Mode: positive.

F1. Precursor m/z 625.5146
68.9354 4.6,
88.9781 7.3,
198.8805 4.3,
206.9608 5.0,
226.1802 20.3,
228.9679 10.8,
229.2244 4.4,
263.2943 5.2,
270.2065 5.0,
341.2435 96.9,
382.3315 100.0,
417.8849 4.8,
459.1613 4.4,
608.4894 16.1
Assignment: Tentative formulas, best first: C36H69N2O6+ (score 0.89, explains 55%). Assuming C36H69N2O6+: fragment formulas: 608.4894 C36H66NO6+, 382.3315 C23H44NO3+, 341.2435 C18H33N2O4+, 270.2065 C15H28NO3+, 226.1802 C13H24NO2+. Neutral losses: NH3 to 608.4894. Retention 348 s. CE 23.

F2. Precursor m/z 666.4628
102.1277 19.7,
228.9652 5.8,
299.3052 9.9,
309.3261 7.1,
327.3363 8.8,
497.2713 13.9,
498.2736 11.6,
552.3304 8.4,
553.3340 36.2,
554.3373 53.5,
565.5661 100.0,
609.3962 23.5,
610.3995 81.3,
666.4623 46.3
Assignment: Neutral losses: C4H8 to 610.3995. The spectrum may be mixed. Retention 492 s. CE 23.

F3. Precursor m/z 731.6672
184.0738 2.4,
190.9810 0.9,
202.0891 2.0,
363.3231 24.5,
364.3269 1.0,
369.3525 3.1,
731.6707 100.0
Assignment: Tentative formulas, best first: C49H88NaO2+ (score 0.10, explains 58%). Retention 818 s. CE 23.

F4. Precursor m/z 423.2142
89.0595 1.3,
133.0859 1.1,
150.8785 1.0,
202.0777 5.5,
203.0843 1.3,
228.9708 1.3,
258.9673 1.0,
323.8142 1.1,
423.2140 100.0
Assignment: Unknown. Retention 648 s. CE 23.

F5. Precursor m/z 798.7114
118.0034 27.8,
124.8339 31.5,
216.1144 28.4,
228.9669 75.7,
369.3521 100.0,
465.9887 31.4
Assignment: Tentatively the lipid CE 28:6 (C55H88O2, [M+NH4]+). Much of the strong signal is not assigned to this ion. Retention 779 s. CE 23.

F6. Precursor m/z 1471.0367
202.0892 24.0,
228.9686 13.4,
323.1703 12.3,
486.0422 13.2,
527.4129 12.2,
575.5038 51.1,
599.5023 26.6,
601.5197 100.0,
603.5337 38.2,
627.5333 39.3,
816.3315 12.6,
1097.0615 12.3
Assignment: Best ion formula, uncertain: C81H150NO17P2+. The call may need more than this one scan. Much of the strong signal is not assigned to this ion. Retention 629 s. CE 23.

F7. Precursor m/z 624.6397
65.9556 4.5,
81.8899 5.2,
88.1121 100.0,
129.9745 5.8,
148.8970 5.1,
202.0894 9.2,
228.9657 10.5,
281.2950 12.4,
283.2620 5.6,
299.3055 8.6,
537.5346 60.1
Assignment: Tentative formulas, best first: C39H82N3O2+ (score 0.37, explains 63%). Retention 462 s. CE 23.

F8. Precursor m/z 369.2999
57.0699 13.0 C4H9+,
67.0542 1.2 C5H7+,
71.0855 1.2 C5H11+,
81.0699 6.4 C6H9+,
99.0805 4.2 C6H11O+,
109.1011 3.5 C8H13+,
127.1117 25.6 C8H15O+,
145.1220 1.0,
155.1433 1.1 C10H19O+,
225.1849 1.3 C14H25O2+,
228.9605 0.5,
369.2998 100.0 C22H41O4+ precursor
Assignment: Best ion formula, uncertain: C22H41O4+. Retention 922 s. CE 23.

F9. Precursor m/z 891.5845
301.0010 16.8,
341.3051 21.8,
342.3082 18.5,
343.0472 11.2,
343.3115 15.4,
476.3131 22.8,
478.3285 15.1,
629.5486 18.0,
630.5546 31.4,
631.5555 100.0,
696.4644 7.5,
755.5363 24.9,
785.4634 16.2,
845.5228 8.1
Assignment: Likely the lipid PI 38:3 (C47H85O13P, [M+H]+). The selected precursor is its M+2 isotope peak. Estimated probability 0.71. Retention 423 s. CE 23.

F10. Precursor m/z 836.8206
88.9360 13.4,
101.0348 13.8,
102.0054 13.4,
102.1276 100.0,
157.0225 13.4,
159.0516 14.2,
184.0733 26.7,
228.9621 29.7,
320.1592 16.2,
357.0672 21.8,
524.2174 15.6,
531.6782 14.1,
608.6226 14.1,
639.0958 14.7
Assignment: No confident match or formula. Retention 819 s. CE 23.

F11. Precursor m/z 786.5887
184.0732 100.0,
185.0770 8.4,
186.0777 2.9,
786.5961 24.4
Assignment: Likely the lipid PC 36:3 (C44H82NO8P, [M+H]+). The selected precursor is its M+2 isotope peak. Estimated probability 0.81. Retention 451 s. CE 23.

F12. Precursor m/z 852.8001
102.1277 100.0,
111.9331 3.1,
283.2632 4.4 C18H35O2+,
284.2666 4.8,
556.1586 4.8,
702.0165 3.8
Assignment: Best ion formula, uncertain: C53H106NO6+. Estimated probability 0.83. Retention 676 s. CE 23.

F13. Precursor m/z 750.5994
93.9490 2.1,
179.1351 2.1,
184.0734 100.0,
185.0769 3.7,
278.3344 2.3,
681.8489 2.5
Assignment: Tentative formulas, best first: C41H85NO8P+ (score 0.51, explains 40%). The first would be C41H84NO8P as [M+H]+. Retention 364 s. CE 23.

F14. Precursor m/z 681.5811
149.8492 4.0,
156.0467 4.2,
204.9975 4.3,
236.2120 4.3,
255.2105 100.0 C19H27+,
309.0429 5.4,
354.2467 5.1,
432.6643 4.1,
445.0084 4.9,
537.4672 30.4 C37H61O2+,
681.5802 30.4 C45H77O4+ precursor
Assignment: Best ion formula, uncertain: C45H77O4+. Estimated probability 0.68. Retention 635 s. CE 23.

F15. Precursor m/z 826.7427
116.1496 15.1,
202.0782 100.0 C16H10+•,
228.0892 13.4,
286.8252 15.0,
369.3517 96.1 C27H45+,
410.7537 13.5,
525.4783 13.5,
552.5078 18.5,
807.4258 14.0
Assignment: Tentatively the lipid CE 30:6 (C57H92O2, [M+NH4]+). Estimated probability 0.57. Retention 804 s. CE 23.

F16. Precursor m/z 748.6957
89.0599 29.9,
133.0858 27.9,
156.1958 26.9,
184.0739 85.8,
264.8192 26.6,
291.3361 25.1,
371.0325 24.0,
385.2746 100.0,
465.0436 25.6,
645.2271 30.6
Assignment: Unknown. Retention 698 s. CE 23.

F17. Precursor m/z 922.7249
184.0733 100.0 C5H15NO4P+,
202.0774 9.4,
221.0843 19.7 C15H11NO+•,
222.0845 6.7,
225.0436 7.0,
239.0950 16.7 C15H13NO2+•,
240.0959 5.8,
295.1028 15.9,
296.1035 8.4,
297.1002 7.6,
299.0617 6.9,
369.1224 13.4,
370.1235 6.7,
922.7226 28.6 C54H101NO8P+ precursor
Assignment: Likely the lipid PC 46:4 (C54H100NO8P, [M+H]+). Estimated probability 0.75. The spectrum may be mixed. Retention 586 s. CE 23.

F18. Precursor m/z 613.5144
77.9171 15.5,
82.9001 15.4,
132.0606 16.2,
228.9650 19.1,
302.6701 16.1,
369.3013 23.3,
397.3318 50.3 C24H45O4+,
425.3627 100.0 C26H49O4+,
453.3934 49.9 C28H53O4+,
551.5626 15.3,
563.8275 17.2
Assignment: Best ion formula, uncertain: C38H70NaO4+. This ion alone may not settle the call. Estimated probability 0.57. Retention 471 s. CE 23.

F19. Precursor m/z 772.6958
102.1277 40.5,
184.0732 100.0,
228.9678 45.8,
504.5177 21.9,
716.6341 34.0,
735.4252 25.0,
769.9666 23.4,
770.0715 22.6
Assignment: Neutral losses: C4H8 to 716.6341. Retention 690 s. CE 23.

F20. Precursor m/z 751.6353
88.1121 0.6,
202.0894 0.8,
228.9668 1.7,
383.2917 11.4 C24H40NaO2+,
751.6346 100.0 C51H84NaO2+ precursor
Assignment: Tentatively the lipid CE 24:4 (C51H84O2, [M+Na]+). This ion alone may not settle the call. Estimated probability 0.55. Retention 762 s. CE 23.

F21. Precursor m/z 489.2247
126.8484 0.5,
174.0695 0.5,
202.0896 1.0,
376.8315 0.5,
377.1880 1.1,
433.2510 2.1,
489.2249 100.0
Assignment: Unknown. Retention 890 s. CE 23.

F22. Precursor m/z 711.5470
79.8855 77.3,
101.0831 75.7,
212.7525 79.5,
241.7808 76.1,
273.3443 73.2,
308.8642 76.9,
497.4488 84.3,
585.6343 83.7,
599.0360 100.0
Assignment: Best ion formula, uncertain: C47H76KO2+. This ion alone may not settle the call. Much of the strong signal is not assigned to this ion. Retention 713 s. CE 23.

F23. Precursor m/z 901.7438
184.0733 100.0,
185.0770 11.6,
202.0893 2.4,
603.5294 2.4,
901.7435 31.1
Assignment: Likely the lipid PC 44:1 (C52H102NO8P, [M+H]+). The selected precursor is its M+1 isotope peak. Estimated probability 0.76. Retention 607 s. CE 23.

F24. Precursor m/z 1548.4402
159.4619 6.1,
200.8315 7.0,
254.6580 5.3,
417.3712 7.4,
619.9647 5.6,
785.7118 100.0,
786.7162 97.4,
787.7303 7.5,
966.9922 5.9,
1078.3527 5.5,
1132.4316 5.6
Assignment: Best ion formula, uncertain: C106H188NaO4+. This ion alone may not settle the call. Much of the strong signal is not assigned to this ion. Retention 848 s. CE 23.

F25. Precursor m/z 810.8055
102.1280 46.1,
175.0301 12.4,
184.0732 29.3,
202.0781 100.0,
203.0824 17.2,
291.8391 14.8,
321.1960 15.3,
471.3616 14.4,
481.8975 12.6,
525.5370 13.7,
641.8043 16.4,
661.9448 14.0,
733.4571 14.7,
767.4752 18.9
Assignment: Best ion formula, uncertain: C55H104NO2+. Retention 820 s. CE 23.

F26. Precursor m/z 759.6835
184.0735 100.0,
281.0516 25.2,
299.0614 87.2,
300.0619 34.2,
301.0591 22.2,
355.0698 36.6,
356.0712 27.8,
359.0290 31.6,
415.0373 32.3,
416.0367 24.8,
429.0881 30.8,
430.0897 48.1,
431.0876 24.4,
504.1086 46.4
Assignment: Unassigned. Retention 716 s. CE 23.

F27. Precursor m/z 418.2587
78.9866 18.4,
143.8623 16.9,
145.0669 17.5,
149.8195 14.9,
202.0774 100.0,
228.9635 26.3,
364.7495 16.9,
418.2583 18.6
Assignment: Tentative formulas, best first: C24H36NO5+ (score 0.09, explains 28%). Retention 992 s. CE 23.

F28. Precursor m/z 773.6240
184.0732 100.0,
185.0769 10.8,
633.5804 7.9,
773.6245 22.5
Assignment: Likely the lipid PC O-36:2 (C44H86NO7P, [M+H]+). The selected precursor is its M+1 isotope peak. Estimated probability 0.85. Retention 503 s. CE 23.

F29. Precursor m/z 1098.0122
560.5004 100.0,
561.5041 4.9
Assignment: The ion is C68H134N2NaO6+. This ion alone may not settle the call. Much of the strong signal is not assigned to this ion. Retention 444 s. CE 23.

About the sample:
Organism or sample type: Homo sapiens
Acquired on: Thermo Orbitrap Exploris 240
Study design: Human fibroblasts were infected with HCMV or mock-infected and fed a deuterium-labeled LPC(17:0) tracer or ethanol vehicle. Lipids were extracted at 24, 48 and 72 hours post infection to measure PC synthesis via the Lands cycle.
Material: cultured fibroblast cells
Strain: HFF-hTERT fibroblasts
Treatment: HCMV infection (TB40/E-GFP)
Time: 48 hours post infection
Dataset: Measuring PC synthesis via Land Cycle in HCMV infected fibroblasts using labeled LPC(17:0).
